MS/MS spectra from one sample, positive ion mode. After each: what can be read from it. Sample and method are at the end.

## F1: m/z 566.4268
strong (>30%): 435.3326 [C24H43N4O3+ loss of C6H13NO2] 322.2487 [C18H32N3O2+]
medium (5-30%): 566.4272 [precursor] 453.3442 [C24H45N4O4+ loss of C6H11NO] 434.3495 [C24H44N5O2+ loss of C6H12O3] 339.2764 [C18H35N4O2+] 284.0695 209.1648 [C12H21N2O+] 205.0694
weak (<5%): 530.4070 [C30H52N5O3+ loss of 2 H2O] 341.2433 [C18H33N2O4+] 340.2587 226.1912 205.0605
Assignment: Tentative composition C30H56N5O5+. Estimated probability 0.51. tR 136 s.

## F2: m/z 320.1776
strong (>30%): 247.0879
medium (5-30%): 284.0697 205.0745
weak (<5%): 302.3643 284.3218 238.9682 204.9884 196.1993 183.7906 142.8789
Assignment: Ranked ion formulas (unconfirmed): C18H27NO2P+ (29% of fragment height). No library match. tR 291 s.

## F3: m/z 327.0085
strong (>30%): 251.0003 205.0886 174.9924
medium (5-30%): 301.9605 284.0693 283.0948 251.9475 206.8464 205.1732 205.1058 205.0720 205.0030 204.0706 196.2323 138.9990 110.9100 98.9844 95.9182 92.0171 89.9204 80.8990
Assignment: Ion formula C9H19Cl3O4P+; adduct and structure open. This scan alone may not settle the call. tR 36 s.

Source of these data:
Organism: Chlorella sorokiniana
Instrument: LTQ Orbitrap
Study design: Chlorella sorokiniana cultures were extracted with different organic solvents to compare the metabolites recovered. The design compares extraction solvents with two replicate extractions each.
Sample: extract: methanol; material: culture
Dataset: Thesis - Chapter 3: Extraction Solvent
Repository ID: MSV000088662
